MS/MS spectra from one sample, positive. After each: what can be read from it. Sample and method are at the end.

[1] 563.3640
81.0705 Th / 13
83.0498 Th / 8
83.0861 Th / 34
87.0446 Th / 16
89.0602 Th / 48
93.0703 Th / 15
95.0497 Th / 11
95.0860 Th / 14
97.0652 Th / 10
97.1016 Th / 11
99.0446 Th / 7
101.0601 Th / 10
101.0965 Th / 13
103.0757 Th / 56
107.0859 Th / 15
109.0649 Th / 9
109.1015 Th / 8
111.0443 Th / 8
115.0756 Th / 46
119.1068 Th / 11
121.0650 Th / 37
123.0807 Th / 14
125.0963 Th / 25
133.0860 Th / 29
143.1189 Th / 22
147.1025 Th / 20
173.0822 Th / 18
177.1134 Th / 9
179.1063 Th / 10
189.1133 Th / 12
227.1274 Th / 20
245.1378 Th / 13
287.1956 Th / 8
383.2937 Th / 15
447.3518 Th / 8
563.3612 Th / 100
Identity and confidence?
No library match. No formula scored well. Small ions: 173.0822 C9H9N4+, 123.0807 C8H11O+, 121.0650 C8H9O+, 119.1068 C6H15O2+, 115.0756 C6H11O2+, 111.0443 C6H7O2+, 109.1015 C8H13+, 109.0649 C7H9O+, 107.0859 C8H11+, 103.0757 C5H11O2+, 101.0965 C6H13O+, 101.0601 C5H9O2+, 99.0446 C5H7O2+, 97.1016 C7H13+, 97.0652 C6H9O+, 95.0860 C7H11+, 95.0497 C6H7O+, 93.0703 C7H9+, 89.0602 C4H9O2+, 87.0446 C4H7O2+, 83.0861 C6H11+, 83.0498 C5H7O+, 81.0705 C6H9+. Often a marker: 89.0602 (polyethylene glycol unit); isomers are possible. Eluted at 4.5 min.

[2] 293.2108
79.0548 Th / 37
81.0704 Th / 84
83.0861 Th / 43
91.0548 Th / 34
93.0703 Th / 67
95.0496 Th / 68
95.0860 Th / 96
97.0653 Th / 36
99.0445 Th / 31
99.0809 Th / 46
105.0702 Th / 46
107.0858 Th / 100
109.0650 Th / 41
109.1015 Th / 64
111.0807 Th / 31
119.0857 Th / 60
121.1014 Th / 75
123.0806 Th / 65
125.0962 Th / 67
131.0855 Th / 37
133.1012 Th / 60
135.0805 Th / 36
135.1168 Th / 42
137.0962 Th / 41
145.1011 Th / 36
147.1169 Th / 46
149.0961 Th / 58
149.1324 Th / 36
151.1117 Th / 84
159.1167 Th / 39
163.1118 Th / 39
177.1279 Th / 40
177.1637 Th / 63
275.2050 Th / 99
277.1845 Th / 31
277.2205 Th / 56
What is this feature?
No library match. No formula scored well. Small ions: 163.1118 C11H15O+, 159.1167 C12H15+, 151.1117 C10H15O+, 149.1324 C11H17+, 149.0961 C10H13O+, 147.1169 C11H15+, 145.1011 C11H13+, 137.0962 C9H13O+, 135.1168 C10H15+, 135.0805 C9H11O+, 131.0855 C10H11+, 123.0806 C8H11O+, 121.1014 C9H13+, 119.0857 C9H11+, 111.0807 C7H11O+, 109.1015 C8H13+, 109.0650 C7H9O+, 107.0858 C8H11+, 105.0702 C8H9+, 99.0809 C6H11O+, 99.0445 C5H7O2+, 97.0653 C6H9O+, 95.0860 C7H11+, 95.0496 C6H7O+, 93.0703 C7H9+, 91.0548 C7H7+, 83.0861 C6H11+, 81.0704 C6H9+, 79.0548 C6H7+. Often a marker: 91.0548 (benzyl or tropylium); isomers are possible. Eluted at 4.6 min.

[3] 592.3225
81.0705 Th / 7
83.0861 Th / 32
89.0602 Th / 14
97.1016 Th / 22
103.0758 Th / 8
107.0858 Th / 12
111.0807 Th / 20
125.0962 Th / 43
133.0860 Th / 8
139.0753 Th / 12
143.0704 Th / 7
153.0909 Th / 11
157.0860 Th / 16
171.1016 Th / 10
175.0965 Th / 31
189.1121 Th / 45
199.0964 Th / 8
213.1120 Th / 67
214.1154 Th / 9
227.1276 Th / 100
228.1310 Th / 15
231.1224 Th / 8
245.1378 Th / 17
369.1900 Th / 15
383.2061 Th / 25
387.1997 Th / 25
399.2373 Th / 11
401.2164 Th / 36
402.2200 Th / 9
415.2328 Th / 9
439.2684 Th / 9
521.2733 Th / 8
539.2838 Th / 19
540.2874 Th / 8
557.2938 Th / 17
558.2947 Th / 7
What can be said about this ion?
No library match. Candidate ion formulas, none certain: C30H46N3O9+ (92% of fragment height). Small ions: 171.1016 C9H15O3+, 157.0860 C8H13O3+, 143.0704 C7H11O3+, 111.0807 C7H11O+, 107.0858 C8H11+, 103.0758 C5H11O2+, 97.1016 C7H13+, 89.0602 C4H9O2+, 83.0861 C6H11+, 81.0705 C6H9+. Eluted at 4.6 min.

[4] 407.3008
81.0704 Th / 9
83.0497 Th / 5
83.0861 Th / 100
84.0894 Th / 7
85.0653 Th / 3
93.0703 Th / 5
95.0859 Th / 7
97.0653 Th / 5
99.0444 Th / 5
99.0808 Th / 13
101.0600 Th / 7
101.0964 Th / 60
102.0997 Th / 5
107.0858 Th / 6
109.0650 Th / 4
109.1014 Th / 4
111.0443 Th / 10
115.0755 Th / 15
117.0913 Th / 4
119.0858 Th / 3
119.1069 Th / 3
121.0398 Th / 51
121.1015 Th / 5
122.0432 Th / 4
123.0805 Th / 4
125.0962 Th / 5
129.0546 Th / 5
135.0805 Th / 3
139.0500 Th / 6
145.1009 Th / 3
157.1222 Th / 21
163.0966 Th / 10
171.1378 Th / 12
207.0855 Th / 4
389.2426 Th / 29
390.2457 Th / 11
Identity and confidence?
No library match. No formula scored well. Small ions: 163.0966 C7H15O4+, 157.1222 C9H17O2+, 139.0500 C6H7N2O2+, 115.0755 C6H11O2+, 111.0443 C6H7O2+, 107.0858 C8H11+, 101.0964 C6H13O+, 101.0600 C5H9O2+, 99.0808 C6H11O+, 95.0859 C7H11+, 83.0861 C6H11+, 81.0704 C6H9+. Eluted at 4.6 min.

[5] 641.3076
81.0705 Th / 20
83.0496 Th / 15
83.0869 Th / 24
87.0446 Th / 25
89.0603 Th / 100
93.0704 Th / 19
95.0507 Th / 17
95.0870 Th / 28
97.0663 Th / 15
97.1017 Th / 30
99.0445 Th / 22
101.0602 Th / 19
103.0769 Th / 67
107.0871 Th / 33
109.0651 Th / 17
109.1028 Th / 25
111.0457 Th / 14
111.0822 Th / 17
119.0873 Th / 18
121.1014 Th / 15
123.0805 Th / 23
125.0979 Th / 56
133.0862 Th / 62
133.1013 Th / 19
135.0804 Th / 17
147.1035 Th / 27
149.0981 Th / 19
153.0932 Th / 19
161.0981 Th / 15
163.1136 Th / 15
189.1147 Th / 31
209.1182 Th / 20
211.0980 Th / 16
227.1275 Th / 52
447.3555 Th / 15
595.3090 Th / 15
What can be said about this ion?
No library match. No formula scored well. Small ions: 135.0804 C9H11O+, 123.0805 C8H11O+, 121.1014 C9H13+, 109.0651 C7H9O+, 101.0602 C5H9O2+, 99.0445 C5H7O2+, 97.1017 C7H13+, 93.0704 C7H9+, 89.0603 C4H9O2+, 87.0446 C4H7O2+, 83.0496 C5H7O+, 81.0705 C6H9+. Often a marker: 89.0603 (polyethylene glycol unit); isomers are possible. Eluted at 4.6 min.

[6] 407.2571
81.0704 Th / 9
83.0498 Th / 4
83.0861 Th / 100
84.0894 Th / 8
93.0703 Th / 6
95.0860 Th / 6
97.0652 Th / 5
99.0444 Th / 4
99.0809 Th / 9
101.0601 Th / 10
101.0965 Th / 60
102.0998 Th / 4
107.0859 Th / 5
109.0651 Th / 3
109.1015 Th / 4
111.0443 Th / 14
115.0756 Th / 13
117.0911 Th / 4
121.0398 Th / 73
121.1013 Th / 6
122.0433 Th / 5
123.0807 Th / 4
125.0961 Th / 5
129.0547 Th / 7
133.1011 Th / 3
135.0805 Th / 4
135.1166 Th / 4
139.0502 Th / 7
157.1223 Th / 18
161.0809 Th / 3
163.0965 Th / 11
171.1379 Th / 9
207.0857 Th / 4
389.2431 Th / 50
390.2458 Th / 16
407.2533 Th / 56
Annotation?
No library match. Candidate ion formulas, none certain: C19H39N2O5S+ (83% of fragment height). Small ions: 171.1379 C10H19O2+, 157.1223 C9H17O2+, 139.0502 C6H7N2O2+, 129.0547 C6H9O3+, 121.1013 C9H13+, 115.0756 C6H11O2+, 111.0443 C6H7O2+, 107.0859 C8H11+, 101.0965 C6H13O+, 101.0601 C5H9O2+, 99.0809 C6H11O+, 97.0652 C6H9O+, 95.0860 C7H11+, 93.0703 C7H9+, 83.0861 C6H11+, 81.0704 C6H9+. Eluted at 4.6 min.

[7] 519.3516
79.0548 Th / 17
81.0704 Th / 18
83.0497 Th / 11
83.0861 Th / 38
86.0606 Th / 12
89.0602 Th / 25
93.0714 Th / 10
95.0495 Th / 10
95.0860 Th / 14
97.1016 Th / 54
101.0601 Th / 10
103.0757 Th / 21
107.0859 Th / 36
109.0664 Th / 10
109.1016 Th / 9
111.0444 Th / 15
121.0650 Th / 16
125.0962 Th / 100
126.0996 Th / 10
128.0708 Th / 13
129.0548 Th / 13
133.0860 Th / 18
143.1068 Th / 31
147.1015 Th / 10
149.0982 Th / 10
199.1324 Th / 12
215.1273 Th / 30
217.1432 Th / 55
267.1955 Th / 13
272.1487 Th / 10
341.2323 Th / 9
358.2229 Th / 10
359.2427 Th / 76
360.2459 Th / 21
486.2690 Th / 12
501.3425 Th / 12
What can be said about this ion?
Best ion formula, uncertain: C27H51O9+. Eluted at 4.6 min.
Fragment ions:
  501.3425 = C27H49O8+
  359.2427 = C19H35O6+
  341.2323 = C19H33O5+
  267.1955 = C16H27O3+
  217.1432 = C11H21O4+
  215.1273 = C11H19O4+
  199.1324 = C11H19O3+
  147.1015 = C7H15O3+
  143.1068 = C8H15O2+
  129.0548 = C6H9O3+
  121.0650 = C8H9O+
  111.0444 = C6H7O2+
  109.1016 = C8H13+
  107.0859 = C8H11+
  103.0757 = C5H11O2+
  101.0601 = C5H9O2+
  97.1016 = C7H13+
  95.0860 = C7H11+
  95.0495 = C6H7O+
  89.0602 = C4H9O2+
  83.0861 = C6H11+
  83.0497 = C5H7O+
  81.0704 = C6H9+
  79.0548 = C6H7+

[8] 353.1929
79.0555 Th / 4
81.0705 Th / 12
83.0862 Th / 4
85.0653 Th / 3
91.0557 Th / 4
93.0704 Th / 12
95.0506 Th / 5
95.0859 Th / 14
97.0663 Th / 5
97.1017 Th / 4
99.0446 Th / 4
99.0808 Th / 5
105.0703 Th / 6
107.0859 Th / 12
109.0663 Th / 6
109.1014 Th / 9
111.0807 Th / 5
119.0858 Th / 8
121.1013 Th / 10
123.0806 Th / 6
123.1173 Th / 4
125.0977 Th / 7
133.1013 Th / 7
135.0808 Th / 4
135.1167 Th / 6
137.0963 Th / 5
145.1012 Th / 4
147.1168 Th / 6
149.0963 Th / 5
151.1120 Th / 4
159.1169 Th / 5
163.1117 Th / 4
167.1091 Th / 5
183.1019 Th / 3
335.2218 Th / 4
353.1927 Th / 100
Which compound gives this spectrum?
C17H30NaO6+; most likely C17H30O6 as [M+Na]+. No structure assigned. This ion alone may not settle the call. Estimated probability 0.87. Eluted at 4.6 min.
Fragment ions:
  353.1927 = precursor
  183.1019 = C10H15O3+
  163.1117 = C11H15O+
  159.1169 = C12H15+
  151.1120 = C10H15O+
  149.0963 = C10H13O+
  147.1168 = C11H15+
  145.1012 = C11H13+
  137.0963 = C9H13O+
  135.1167 = C10H15+
  135.0808 = C9H11O+
  123.1173 = C9H15+
  123.0806 = C8H11O+
  121.1013 = C9H13+
  119.0858 = C9H11+
  111.0807 = C7H11O+
  109.1014 = C8H13+
  107.0859 = C8H11+
  105.0703 = C8H9+
  99.0808 = C6H11O+
  99.0446 = C5H7O2+
  97.1017 = C7H13+
  95.0859 = C7H11+
  93.0704 = C7H9+
  85.0653 = C5H9O+
  83.0862 = C6H11+
  81.0705 = C6H9+

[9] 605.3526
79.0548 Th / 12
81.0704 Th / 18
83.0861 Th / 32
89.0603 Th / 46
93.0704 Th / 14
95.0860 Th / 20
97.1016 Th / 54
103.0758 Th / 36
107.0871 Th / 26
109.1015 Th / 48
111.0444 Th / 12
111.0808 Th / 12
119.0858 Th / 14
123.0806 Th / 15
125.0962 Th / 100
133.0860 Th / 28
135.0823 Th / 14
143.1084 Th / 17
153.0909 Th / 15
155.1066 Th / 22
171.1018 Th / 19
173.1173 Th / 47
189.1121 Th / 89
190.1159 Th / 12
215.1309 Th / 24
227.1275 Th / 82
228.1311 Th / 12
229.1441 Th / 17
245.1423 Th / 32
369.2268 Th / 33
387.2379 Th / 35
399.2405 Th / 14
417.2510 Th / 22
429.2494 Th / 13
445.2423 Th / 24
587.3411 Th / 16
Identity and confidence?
Best ion formula, uncertain: C30H53O12+. Estimated probability 0.51. Eluted at 4.6 min.
Fragment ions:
  587.3411 = C30H51O11+
  445.2423 = C22H37O9+
  429.2494 = C22H37O8+
  387.2379 = C20H35O7+
  369.2268 = C20H33O6+
  229.1441 = C12H21O4+
  227.1275 = C12H19O4+
  189.1121 = C9H17O4+
  173.1173 = C9H17O3+
  171.1018 = C9H15O3+
  155.1066 = C9H15O2+
  153.0909 = C9H13O2+
  123.0806 = C8H11O+
  119.0858 = C9H11+
  111.0808 = C7H11O+
  111.0444 = C6H7O2+
  109.1015 = C8H13+
  103.0758 = C5H11O2+
  97.1016 = C7H13+
  95.0860 = C7H11+
  93.0704 = C7H9+
  89.0603 = C4H9O2+
  83.0861 = C6H11+
  81.0704 = C6H9+
  79.0548 = C6H7+

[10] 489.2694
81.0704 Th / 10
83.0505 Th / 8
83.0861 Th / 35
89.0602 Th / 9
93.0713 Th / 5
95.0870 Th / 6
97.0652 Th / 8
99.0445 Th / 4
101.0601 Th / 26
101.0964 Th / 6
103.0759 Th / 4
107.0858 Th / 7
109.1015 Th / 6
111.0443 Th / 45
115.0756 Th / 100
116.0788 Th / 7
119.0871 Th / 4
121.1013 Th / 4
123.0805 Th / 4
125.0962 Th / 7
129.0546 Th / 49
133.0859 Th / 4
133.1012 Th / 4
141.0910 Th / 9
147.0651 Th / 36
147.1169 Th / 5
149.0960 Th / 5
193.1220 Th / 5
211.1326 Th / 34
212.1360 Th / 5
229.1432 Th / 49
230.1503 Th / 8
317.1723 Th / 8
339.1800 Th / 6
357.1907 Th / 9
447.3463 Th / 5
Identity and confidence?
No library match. Candidate ion formulas, none certain: C24H41O10+ (87% of fragment height). Assuming C24H41O10+: assigned ions: 357.1907 C18H29O7+, 339.1800 C18H27O6+, 229.1432 C12H21O4+, 211.1326 C12H19O3+, 193.1220 C12H17O2+, 149.0960 C10H13O+, 147.1169 C11H15+, 147.0651 C6H11O4+, 141.0910 C8H13O2+, 129.0546 C6H9O3+, 121.1013 C9H13+, 115.0756 C6H11O2+, 111.0443 C6H7O2+, 109.1015 C8H13+, 107.0858 C8H11+, 103.0759 C5H11O2+, 101.0964 C6H13O+, 101.0601 C5H9O2+, 97.0652 C6H9O+, 89.0602 C4H9O2+, 83.0861 C6H11+, 81.0704 C6H9+. Eluted at 4.6 min.

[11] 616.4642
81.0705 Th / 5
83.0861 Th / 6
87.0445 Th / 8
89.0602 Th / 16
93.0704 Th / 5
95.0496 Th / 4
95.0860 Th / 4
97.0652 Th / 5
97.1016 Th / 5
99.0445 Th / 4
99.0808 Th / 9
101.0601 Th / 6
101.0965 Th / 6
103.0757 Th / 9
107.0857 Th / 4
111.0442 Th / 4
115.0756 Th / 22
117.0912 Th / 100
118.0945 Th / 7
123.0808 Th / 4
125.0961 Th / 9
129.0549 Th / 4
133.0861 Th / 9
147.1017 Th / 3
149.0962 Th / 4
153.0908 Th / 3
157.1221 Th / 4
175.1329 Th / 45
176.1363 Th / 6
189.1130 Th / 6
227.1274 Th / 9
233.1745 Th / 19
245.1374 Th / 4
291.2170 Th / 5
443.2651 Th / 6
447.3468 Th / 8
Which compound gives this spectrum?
Tentatively PPG (10), CC(O)COC(C)COC(C)COC(C)COC(C)COC(C)COC(C)COC(C)COC(C)COC(C)CO (C30H62O11, [M+NH4]+). Estimated probability 0.66. Eluted at 4.6 min.
Structure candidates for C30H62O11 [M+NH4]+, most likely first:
  PPG (10), CC(O)COC(C)COC(C)COC(C)COC(C)COC(C)COC(C)COC(C)COC(C)COC(C)CO: 0.66
  CC(O)COC(C)COC(C)COC(C)COC(C)COCC(C)OCC(C)OCC(C)OCC(C)OCC(C)O: 0.07
  not listed: 0.27
Fragment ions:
  291.2170 = C15H31O5+
  233.1745 = C12H25O4+
  227.1274 = C12H19O4+
  189.1130 = C9H17O4+
  175.1329 = C9H19O3+
  149.0962 = C10H13O+
  129.0549 = C6H9O3+
  117.0912 = C6H13O2+
  115.0756 = C6H11O2+
  111.0442 = C6H7O2+
  107.0857 = C8H11+
  103.0757 = C5H11O2+
  101.0965 = C6H13O+
  101.0601 = C5H9O2+
  99.0808 = C6H11O+
  97.1016 = C7H13+
  97.0652 = C6H9O+
  95.0860 = C7H11+
  93.0704 = C7H9+
  89.0602 = C4H9O2+
  87.0445 = C4H7O2+
  83.0861 = C6H11+
  81.0705 = C6H9+

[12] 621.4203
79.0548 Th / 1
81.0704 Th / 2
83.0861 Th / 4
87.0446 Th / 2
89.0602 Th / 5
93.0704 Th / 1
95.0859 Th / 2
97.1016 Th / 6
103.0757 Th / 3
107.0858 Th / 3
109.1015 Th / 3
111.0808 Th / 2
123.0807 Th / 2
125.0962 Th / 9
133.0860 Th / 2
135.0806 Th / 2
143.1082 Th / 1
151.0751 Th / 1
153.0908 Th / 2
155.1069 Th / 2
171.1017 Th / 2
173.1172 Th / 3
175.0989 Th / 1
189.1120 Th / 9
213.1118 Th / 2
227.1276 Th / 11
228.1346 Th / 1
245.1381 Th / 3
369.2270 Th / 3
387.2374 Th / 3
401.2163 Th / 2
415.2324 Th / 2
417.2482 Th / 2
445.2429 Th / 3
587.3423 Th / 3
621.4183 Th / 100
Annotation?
[M+Na]+ of C30H62O11; a weak lead is PPG (10), CC(O)COC(C)COC(C)COC(C)COC(C)COC(C)COC(C)COC(C)COC(C)COC(C)CO or something close to it. This ion alone may not settle the call. Estimated probability 0.67. Eluted at 4.6 min.
Fragment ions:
  621.4183 = precursor
  245.1381 = C12H21O5+
  227.1276 = C12H19O4+
  213.1118 = C11H17O4+
  189.1120 = C9H17O4+
  173.1172 = C9H17O3+
  171.1017 = C9H15O3+
  155.1069 = C9H15O2+
  153.0908 = C9H13O2+
  151.0751 = C9H11O2+
  135.0806 = C9H11O+
  123.0807 = C8H11O+
  111.0808 = C7H11O+
  109.1015 = C8H13+
  107.0858 = C8H11+
  103.0757 = C5H11O2+
  97.1016 = C7H13+
  95.0859 = C7H11+
  93.0704 = C7H9+
  89.0602 = C4H9O2+
  87.0446 = C4H7O2+
  83.0861 = C6H11+
  81.0704 = C6H9+
  79.0548 = C6H7+

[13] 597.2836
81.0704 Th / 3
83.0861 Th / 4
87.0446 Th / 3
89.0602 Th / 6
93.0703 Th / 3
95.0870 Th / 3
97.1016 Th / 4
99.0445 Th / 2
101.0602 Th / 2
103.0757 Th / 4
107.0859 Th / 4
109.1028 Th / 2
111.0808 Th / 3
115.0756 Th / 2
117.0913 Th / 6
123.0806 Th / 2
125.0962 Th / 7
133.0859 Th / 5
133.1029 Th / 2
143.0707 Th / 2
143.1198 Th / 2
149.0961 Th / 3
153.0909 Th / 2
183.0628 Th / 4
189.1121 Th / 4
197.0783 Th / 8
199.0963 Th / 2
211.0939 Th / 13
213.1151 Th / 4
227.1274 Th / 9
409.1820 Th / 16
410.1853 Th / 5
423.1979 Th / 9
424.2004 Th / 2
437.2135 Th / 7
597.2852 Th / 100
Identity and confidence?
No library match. No formula scored well. Small ions: 149.0961 C10H13O+, 143.0707 C7H11O3+, 123.0806 C8H11O+, 117.0913 C6H13O2+, 115.0756 C6H11O2+, 111.0808 C7H11O+, 107.0859 C8H11+, 103.0757 C5H11O2+, 101.0602 C5H9O2+, 99.0445 C5H7O2+, 97.1016 C7H13+, 93.0703 C7H9+, 89.0602 C4H9O2+, 87.0446 C4H7O2+, 83.0861 C6H11+, 81.0704 C6H9+. Often a marker: 89.0602 (polyethylene glycol unit); isomers are possible. Eluted at 4.6 min.

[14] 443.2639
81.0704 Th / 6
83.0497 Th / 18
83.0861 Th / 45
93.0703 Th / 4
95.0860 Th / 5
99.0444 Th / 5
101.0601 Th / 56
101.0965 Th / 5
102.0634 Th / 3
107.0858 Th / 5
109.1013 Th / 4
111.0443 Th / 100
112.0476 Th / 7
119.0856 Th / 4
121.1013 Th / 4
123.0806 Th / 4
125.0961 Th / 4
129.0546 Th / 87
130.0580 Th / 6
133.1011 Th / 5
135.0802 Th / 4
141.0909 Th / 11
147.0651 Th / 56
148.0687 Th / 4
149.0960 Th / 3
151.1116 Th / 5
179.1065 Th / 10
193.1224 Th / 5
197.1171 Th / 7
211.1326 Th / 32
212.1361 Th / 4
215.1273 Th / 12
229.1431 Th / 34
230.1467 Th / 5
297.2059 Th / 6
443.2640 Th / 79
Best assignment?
C23H39O8+; most likely C23H38O8 as [M+H]+. No structure assigned. Estimated probability 0.86. Eluted at 4.6 min.
Structure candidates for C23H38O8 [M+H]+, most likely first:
  CC1(C)COC(=O)CCCCC(=O)OCCCCCCOC(=O)CCCCC(=O)OC1: 0.15
  CC1(C)CCOC(=O)CCCCC(=O)OCC(C)(C)COC(=O)CCCCC(=O)OC1 (in silico): 0.11
  not listed: 0.74
Fragment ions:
  443.2640 = precursor
  297.2059 = C17H29O4+
  229.1431 = C12H21O4+
  215.1273 = C11H19O4+
  211.1326 = C12H19O3+
  197.1171 = C11H17O3+
  193.1224 = C12H17O2+
  179.1065 = C11H15O2+
  151.1116 = C10H15O+
  147.0651 = C6H11O4+
  141.0909 = C8H13O2+
  135.0802 = C9H11O+
  129.0546 = C6H9O3+
  111.0443 = C6H7O2+
  107.0858 = C8H11+
  101.0965 = C6H13O+
  101.0601 = C5H9O2+
  99.0444 = C5H7O2+
  95.0860 = C7H11+
  93.0703 = C7H9+
  83.0861 = C6H11+
  83.0497 = C5H7O+
  81.0704 = C6H9+

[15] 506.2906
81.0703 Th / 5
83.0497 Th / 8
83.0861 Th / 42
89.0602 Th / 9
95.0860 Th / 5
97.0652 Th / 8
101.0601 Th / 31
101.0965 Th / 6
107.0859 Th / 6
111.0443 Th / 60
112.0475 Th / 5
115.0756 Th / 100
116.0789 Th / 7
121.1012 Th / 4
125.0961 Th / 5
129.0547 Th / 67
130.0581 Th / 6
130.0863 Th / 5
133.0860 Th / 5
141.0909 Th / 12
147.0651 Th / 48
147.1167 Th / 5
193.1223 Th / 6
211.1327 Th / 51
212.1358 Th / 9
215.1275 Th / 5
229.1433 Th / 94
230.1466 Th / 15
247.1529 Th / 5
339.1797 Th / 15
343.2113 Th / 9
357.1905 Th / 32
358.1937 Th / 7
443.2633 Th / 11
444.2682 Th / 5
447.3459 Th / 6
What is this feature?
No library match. No formula scored well. Small ions: 141.0909 C8H13O2+, 130.0863 C6H12NO2+, 129.0547 C6H9O3+, 115.0756 C6H11O2+, 111.0443 C6H7O2+, 107.0859 C8H11+, 101.0965 C6H13O+, 101.0601 C5H9O2+, 97.0652 C6H9O+, 95.0860 C7H11+, 89.0602 C4H9O2+, 83.0861 C6H11+, 83.0497 C5H7O+. Eluted at 4.6 min.

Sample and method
Listed for the study as a whole: Homo sapiens, environmental samples
Mass spectrometer: Orbitrap (Q-Exactive)
Study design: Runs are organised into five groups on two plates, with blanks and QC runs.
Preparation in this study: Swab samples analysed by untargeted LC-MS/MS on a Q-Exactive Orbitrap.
Sample: material: swab
MassIVE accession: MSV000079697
